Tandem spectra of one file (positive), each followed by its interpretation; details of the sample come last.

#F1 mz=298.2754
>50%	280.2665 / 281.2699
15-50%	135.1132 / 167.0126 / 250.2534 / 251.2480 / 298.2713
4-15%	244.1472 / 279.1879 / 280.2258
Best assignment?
Ion formula probably C18H36NO2+. Eluted at 390 s.

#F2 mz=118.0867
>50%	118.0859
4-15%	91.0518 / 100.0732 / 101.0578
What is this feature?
Ion formula probably C5H12NO2+. Eluted at 393 s.

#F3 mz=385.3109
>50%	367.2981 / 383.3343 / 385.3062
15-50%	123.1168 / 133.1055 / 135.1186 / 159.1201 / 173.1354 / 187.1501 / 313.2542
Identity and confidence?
Ion formula probably C26H41O2+. Much of the strong signal is not assigned to this ion. Eluted at 393 s.

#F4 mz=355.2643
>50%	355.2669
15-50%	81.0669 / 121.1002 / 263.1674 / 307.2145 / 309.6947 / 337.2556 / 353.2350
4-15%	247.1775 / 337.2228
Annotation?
The ion is C24H35O2+. A better scan would help confirm this. Eluted at 394 s.

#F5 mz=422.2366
>50%	422.2357 [precursor]
15-50%	151.0224 [C8H7OS+]
4-15%	93.0700 [C7H9+] / 109.1016 [C8H13+] / 169.0370 / 191.1797 [C14H23+] / 285.2404 [C17H33O3+] / 300.2423 / 301.2229 / 317.1955 [C20H29OS+]
What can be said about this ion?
[M+H-H2O]+ of C23H37NO5S; a weak lead is LTE4, CCCCCC=CCC=CC=CC=CC(SCC(N)C(=O)O)C(O)CCCC(=O)O or something close to it. A better scan would help confirm this. Confidence 0.50. Eluted at 395 s.
Structure candidates for C23H37NO5S [M+H-H2O]+, most likely first: LTE4, CCCCCC=CCC=CC=CC=CC(SCC(N)C(=O)O)C(O)CCCC(=O)O: 0.50; not listed: 0.50

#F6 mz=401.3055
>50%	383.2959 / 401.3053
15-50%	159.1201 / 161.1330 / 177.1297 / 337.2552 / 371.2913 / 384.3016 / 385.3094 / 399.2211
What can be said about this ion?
Ion formula probably C26H41O3+. Eluted at 398 s.

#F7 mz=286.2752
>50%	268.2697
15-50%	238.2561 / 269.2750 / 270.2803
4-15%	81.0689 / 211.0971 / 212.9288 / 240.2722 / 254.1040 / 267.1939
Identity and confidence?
Ion formula probably C17H36NO2+. Much of the strong signal is not assigned to this ion. Eluted at 398 s.

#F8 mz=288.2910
>50%	270.2803 [C17H36NO+] / 288.2883 [precursor]
15-50%	271.2820
4-15%	97.1013 [C7H13+] / 240.2704 [C16H34N+] / 267.8589 / 269.2528 / 269.2724 / 272.2989 / 285.1616
Annotation?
Ion formula probably C17H38NO2+. Confidence 0.61. Eluted at 402 s.

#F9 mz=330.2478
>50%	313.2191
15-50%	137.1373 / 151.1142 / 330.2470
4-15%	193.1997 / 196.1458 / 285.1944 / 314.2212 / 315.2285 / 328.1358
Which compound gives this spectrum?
Ion formula probably C18H36NO2S+. A better scan would help confirm this. Eluted at 403 s.

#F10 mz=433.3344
>50%	415.3228 [C27H43O3+]
15-50%	416.3253
4-15%	107.0862 [C8H11+] / 119.0876 / 163.1477 [C12H19+] / 189.1662 / 204.1850 / 215.1798 [C16H23+] / 397.3196 / 431.2012
Which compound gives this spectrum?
Likely formula C27H44O4 ([M+H]+, ion C27H45O4+). Confidence 0.71. Eluted at 404 s.

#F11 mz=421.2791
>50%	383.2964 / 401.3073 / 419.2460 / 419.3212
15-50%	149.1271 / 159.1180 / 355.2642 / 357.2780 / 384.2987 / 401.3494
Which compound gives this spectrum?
Fragments with one fitting formula: 149.1271 C6H17N2O2+. No confident formula. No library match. Eluted at 419 s.

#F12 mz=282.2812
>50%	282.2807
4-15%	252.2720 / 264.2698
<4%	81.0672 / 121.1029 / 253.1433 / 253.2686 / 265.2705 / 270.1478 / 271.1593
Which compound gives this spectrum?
The ion is C18H36NO+. Eluted at 421 s.

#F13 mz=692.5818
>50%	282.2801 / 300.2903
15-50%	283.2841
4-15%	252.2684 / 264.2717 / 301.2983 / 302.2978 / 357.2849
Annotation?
Tentative formulas, best first: C42H78NO6+, score 0.34. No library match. Eluted at 422 s.

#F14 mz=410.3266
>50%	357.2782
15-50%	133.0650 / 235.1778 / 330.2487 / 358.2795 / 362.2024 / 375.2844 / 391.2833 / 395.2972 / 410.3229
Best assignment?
Ion formula probably C24H44NO4+. Much of the strong signal is not assigned to this ion. Eluted at 422 s.

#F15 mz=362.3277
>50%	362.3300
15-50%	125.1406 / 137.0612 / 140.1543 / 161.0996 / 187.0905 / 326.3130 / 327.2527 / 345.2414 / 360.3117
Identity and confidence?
Ion formula probably C20H44NO4+. A better scan would help confirm this. Much of the strong signal is not assigned to this ion. Eluted at 423 s.

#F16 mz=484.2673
>50%	279.2330 [C18H31O2+] / 299.2609 [C18H35O3+]
15-50%	81.0692 [C6H9+] / 155.0140 / 173.0211 [C3H10O6P+] / 466.2580 [C21H41NO8P+] / 482.3622 / 484.2675
4-15%	260.0571 / 312.2576
What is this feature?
Tentatively the lipid LPS 15:0 (C21H42NO9P, [M+H]+). A better scan would help confirm this. Confidence 0.69. Eluted at 424 s.

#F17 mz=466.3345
>50%	430.3152 [C27H44NOS+] / 448.3280 [C27H46NO2S+]
15-50%	75.0266 [C3H7S+] / 215.1813 / 321.2621 [C21H37S+] / 339.2717 / 413.3034 / 431.3183 / 449.3383 / 466.3397 [precursor]
Annotation?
Ion formula probably C27H48NO3S+. Confidence 0.61. Eluted at 427 s.
Structure candidates for C27H47NO3S [M+H]+, most likely first: CSCCNC(=O)CCC(C)C1CCC2C3CCC4CC(O)CCC4(C)C3CC(O)C12C: 0.31; CSCCNC(=O)CCC(C)C1CCC2C3C(O)CC4CC(O)CCC4(C)C3CCC12C: 0.04; not listed: 0.65

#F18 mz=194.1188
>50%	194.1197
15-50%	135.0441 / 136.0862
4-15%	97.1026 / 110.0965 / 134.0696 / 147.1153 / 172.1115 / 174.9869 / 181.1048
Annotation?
Ion formula probably C11H16NO2+. A better scan would help confirm this. Eluted at 427 s.

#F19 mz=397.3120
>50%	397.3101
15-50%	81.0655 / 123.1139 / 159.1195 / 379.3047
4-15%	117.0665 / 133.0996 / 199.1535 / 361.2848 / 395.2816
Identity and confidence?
Ion formula probably C27H41O2+. A better scan would help confirm this. Eluted at 428 s.

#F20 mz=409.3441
>50%	409.3449 [precursor]
15-50%	84.0803 [C5H10N+] / 138.0189 [C6H4NO3+]
4-15%	130.0489 [C5H8NO3+] / 130.0851 [C6H12NO2+] / 149.1337 [C11H17+] / 159.1176 [C12H15+] / 217.1961 [C16H25+] / 308.2683 / 347.2651
What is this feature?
Tentatively the lipid FA 18:2 amide of lysine (C24H44N2O3, [M+H]+). A better scan would help confirm this. Confidence 0.64. Eluted at 429 s.

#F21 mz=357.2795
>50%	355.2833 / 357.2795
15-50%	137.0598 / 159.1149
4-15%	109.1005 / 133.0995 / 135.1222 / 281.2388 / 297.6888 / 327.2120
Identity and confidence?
Ion formula probably C24H37O2+. A better scan would help confirm this. Eluted at 431 s.

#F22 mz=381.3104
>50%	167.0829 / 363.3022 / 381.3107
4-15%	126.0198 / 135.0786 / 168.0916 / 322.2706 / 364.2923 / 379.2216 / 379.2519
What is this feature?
Precursor loses H2O to 363.3022. Tentative formulas, best first: C22H41N2O3+, score 0.92. If right, neutral C22H40N2O3, [M+H]+. Under C22H41N2O3+: assigned ions: 363.3022 C22H39N2O2+, 322.2706 C20H36NO2+, 167.0829 C8H11N2O2+, 126.0198 C5H4NO3+. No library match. Eluted at 431 s.

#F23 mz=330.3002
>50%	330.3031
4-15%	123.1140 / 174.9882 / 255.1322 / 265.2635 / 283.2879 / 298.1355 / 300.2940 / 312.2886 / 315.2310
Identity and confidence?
Ion formula probably C19H40NO3+. Eluted at 432 s.

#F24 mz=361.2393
>50%	137.0606 [C8H9O2+] / 359.2190
15-50%	361.2364 [precursor]
4-15%	83.0823 / 95.0195 / 135.1212 / 175.1153 / 220.1075 / 305.2353 / 317.1866
Annotation?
Ion formula probably C22H33O4+. Confidence 0.59. Eluted at 434 s.

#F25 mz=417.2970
>50%	312.2543 [C18H34NO3+]
15-50%	106.0498 [C3H8NO3+] / 145.0611 [C5H9N2O3+] / 399.2836 [C21H39N2O5+]
4-15%	133.0659 [C9H9O+] / 163.0714 [C5H11N2O4+] / 237.2180 / 313.2650 / 399.3276 / 400.2942
What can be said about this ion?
Ion formula probably C21H41N2O6+. Confidence 0.57. Eluted at 437 s.

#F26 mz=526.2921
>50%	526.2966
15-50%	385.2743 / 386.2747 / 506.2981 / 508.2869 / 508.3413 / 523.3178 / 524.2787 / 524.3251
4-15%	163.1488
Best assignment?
The ion is C27H45NO7P+. A better scan would help confirm this. Eluted at 439 s.

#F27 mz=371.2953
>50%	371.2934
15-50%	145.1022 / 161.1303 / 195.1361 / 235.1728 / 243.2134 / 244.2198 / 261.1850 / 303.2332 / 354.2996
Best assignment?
Ion formula probably C25H39O2+. A better scan would help confirm this. Eluted at 442 s.

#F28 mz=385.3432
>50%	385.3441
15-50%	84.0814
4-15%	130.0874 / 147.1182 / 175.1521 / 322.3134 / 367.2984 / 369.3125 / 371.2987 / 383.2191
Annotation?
The ion is C22H45N2O3+. A better scan would help confirm this. Eluted at 442 s.

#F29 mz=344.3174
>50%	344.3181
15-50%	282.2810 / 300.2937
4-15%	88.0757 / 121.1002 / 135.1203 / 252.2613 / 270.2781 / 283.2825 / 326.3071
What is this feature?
Ion formula probably C20H42NO3+. Eluted at 444 s.

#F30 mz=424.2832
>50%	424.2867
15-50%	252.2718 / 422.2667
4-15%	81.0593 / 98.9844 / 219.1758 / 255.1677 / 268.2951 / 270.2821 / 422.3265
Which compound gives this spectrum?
Ion formula probably C20H43NO6P+. A better scan would help confirm this. Eluted at 444 s.

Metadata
Source: Mus musculus
MS platform: maXis
Study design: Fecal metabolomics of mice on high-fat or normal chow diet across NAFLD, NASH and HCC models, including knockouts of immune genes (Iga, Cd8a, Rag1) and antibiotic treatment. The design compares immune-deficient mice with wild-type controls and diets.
Sample: extract: ethanol-water (9:1); antibiotics: none; treatment: high-fat diet; strain: C57Bl/6; time: 11 months; material: feces; genotype: Rag1 knockout; method: reverse phase C18, ESI positive, maXis Impact HD; health: NASH, obese, no b or t cells
Dataset: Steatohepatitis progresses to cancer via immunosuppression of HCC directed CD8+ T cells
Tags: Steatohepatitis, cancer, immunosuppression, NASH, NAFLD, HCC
